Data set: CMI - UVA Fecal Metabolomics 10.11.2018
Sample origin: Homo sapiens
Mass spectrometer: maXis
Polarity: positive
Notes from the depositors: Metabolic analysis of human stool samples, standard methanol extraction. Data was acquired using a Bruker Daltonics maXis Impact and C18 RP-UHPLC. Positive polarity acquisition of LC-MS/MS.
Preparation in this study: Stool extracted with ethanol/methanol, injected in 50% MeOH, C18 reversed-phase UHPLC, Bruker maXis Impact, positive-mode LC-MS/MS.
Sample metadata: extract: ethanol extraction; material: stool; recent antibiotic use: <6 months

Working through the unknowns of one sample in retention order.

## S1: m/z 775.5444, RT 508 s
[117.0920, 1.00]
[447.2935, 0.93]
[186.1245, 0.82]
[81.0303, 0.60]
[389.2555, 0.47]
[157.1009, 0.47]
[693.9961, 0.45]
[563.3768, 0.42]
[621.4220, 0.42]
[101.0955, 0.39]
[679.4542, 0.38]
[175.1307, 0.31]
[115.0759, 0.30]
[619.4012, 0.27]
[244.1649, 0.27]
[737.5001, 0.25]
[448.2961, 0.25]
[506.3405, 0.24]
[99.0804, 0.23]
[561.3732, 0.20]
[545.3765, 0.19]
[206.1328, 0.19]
Low-mass fragments fit 157.1009 C12H13+, 99.0804 C6H11O+.

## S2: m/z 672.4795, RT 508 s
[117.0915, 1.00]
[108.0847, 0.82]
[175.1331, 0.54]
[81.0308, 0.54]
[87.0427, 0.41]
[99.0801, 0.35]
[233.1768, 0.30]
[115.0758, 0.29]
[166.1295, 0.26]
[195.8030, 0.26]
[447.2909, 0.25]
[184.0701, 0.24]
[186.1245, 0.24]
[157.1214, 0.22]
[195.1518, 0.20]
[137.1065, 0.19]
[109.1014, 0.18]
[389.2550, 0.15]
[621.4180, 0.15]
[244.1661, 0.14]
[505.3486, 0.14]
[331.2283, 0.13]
Low-mass fragments fit 137.1065 C8H13N2+, 115.0758 C6H11O2+, 109.1014 C8H13+, 99.0801 C6H11O+.

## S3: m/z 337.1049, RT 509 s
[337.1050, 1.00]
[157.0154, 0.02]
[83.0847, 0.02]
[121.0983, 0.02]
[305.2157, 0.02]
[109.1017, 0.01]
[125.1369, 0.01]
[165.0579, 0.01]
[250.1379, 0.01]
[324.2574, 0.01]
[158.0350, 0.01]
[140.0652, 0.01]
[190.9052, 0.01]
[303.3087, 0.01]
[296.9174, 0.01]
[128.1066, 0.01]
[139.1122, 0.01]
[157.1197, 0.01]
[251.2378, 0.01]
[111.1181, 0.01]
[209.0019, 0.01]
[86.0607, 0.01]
Best ion formula, uncertain: C18H18NaO5+.

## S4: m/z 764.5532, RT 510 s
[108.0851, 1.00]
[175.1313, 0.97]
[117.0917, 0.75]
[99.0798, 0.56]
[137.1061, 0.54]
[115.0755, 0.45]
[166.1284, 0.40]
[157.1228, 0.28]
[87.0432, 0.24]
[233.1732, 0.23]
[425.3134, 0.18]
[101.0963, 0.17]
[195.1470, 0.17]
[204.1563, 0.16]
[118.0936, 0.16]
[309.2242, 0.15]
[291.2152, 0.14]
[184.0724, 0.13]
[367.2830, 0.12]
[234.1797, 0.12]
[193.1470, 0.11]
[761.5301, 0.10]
Low-mass fragments fit 115.0755 C6H11O2+, 101.0963 C6H13O+.

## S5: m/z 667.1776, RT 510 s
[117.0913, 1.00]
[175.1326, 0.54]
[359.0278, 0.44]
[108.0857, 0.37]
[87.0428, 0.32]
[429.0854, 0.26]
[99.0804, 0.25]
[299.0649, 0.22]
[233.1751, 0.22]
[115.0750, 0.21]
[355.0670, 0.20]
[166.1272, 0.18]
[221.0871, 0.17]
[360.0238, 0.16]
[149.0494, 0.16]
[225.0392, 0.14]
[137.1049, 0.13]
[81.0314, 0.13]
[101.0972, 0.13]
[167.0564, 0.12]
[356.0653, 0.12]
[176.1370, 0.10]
Reads as siloxane background ion. This scan alone may not settle the call. Confidence 0.93.

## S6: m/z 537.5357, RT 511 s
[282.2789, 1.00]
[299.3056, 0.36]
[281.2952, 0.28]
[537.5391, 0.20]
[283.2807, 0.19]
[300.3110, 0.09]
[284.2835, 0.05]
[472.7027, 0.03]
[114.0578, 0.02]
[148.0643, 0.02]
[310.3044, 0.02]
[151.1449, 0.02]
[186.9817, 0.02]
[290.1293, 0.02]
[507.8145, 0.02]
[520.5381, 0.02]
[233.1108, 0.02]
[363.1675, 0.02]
C34H69N2O2+; most likely C34H68N2O2 as [M+H]+. No structure assigned. This scan alone may not settle the call. Confidence 0.75.
Structure candidates for C34H68N2O2 [M+H]+, most likely first: 0.20 N-[2-(hexadecanoylamino)ethyl]hexadecanamide, CCCCCCCCCCCCCCCC(=O)NCCNC(=O)CCCCCCCCCCCCCCC; 0.06 2-hexyl-N-[2-(2-hexyldecanoylamino)ethyl]decanamide, CCCCCCCCC(CCCCCC)C(=O)NCCNC(=O)C(CCCCCC)CCCCCCCC; 0.74 something else
Annotated peaks: 537.5391: precursor; 299.3056: C18H39N2O+; 282.2789: C18H36NO+; 281.2952: C18H37N2+

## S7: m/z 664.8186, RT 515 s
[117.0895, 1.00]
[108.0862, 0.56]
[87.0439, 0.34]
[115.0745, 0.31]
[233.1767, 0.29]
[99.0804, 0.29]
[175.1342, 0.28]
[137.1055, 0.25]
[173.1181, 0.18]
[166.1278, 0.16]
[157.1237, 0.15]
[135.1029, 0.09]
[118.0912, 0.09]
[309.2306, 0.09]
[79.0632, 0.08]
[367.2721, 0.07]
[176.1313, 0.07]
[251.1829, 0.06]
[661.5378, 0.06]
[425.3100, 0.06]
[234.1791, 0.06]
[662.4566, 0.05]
Low-mass fragments fit 99.0804 C6H11O+, 87.0439 C4H7O2+.

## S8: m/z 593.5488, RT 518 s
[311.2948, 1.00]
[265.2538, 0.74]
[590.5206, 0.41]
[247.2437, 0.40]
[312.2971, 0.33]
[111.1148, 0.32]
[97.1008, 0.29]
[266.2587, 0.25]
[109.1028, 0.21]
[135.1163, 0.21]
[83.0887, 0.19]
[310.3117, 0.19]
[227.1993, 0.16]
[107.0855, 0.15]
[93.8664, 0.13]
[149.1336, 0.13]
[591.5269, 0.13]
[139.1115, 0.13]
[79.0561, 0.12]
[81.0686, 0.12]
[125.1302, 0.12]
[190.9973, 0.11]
Best ion formula, uncertain: C38H73O4+.

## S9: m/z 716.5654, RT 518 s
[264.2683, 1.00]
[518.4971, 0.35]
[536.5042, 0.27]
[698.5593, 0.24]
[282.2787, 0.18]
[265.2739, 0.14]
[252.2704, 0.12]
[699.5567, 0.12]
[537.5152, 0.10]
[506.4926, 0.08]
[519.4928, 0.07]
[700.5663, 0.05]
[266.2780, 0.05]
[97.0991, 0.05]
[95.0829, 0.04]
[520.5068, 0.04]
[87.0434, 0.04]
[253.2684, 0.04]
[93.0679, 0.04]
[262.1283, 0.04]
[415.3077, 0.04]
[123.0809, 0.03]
C40H78NO9+; most likely C40H77NO9 as [M+H]+. No structure assigned. Likely class: Sphingolipids. This scan alone may not settle the call. Confidence 0.82.
Annotated peaks: 536.5042: C34H66NO3+; 520.5068: C34H66NO2+; 519.4928: C38H63+; 506.4926: C33H64NO2+; 282.2787: C18H36NO+; 264.2683: C18H34N+

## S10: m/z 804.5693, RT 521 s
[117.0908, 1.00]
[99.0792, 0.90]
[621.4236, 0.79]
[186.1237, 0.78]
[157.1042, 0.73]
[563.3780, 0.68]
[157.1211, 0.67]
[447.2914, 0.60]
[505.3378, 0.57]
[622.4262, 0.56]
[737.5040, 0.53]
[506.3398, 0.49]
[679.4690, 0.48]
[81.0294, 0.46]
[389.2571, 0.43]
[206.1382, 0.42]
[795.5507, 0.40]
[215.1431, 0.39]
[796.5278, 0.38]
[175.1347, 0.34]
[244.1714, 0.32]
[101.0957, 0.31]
Low-mass fragments fit 117.0908 C6H13O2+, 101.0957 C6H13O+.

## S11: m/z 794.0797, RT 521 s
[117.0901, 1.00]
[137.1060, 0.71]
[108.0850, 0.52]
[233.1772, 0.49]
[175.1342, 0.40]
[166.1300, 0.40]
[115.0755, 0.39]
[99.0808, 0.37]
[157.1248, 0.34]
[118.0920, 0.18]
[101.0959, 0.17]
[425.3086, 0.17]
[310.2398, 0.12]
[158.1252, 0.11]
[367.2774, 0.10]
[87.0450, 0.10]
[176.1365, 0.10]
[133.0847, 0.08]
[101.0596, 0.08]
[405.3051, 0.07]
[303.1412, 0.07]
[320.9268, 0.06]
Low-mass fragments fit 115.0755 C6H11O2+, 101.0959 C6H13O+, 101.0596 C5H9O2+, 99.0808 C6H11O+.

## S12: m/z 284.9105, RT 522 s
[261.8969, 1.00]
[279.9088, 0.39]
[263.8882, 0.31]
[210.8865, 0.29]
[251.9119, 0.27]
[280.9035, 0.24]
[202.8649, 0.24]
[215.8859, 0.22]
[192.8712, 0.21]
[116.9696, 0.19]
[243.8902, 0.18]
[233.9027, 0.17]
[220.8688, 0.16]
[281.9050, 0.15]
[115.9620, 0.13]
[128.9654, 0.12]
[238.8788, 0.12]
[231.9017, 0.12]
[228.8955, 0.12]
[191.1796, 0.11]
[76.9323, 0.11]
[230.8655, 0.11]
Reads as inorganic or metal-containing ion. Confidence 0.65.

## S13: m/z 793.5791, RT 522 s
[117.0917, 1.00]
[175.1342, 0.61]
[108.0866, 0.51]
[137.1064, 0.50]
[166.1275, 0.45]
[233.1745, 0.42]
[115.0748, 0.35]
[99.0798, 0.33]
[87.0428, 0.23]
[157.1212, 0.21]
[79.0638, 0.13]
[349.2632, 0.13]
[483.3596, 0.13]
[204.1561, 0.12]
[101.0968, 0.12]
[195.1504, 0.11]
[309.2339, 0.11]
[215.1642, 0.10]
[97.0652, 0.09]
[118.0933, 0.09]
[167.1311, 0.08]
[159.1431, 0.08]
Low-mass fragments fit 137.1064 C8H13N2+, 115.0748 C6H11O2+, 97.0652 C6H9O+.

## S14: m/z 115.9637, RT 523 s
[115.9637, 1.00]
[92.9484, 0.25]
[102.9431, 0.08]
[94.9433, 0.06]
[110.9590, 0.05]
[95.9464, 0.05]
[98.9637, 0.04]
Reads as inorganic or metal-containing ion. Confidence 0.80.

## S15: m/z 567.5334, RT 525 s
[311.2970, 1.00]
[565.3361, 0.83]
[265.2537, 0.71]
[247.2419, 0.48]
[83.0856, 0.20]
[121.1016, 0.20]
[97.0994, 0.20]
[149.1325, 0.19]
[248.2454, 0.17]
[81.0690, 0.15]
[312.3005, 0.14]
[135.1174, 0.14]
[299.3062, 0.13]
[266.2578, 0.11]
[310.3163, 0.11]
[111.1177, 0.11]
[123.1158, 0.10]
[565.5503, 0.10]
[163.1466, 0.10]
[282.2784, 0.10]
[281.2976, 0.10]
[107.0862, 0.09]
Best ion formula, uncertain: C36H71O4+. This scan alone may not settle the call.
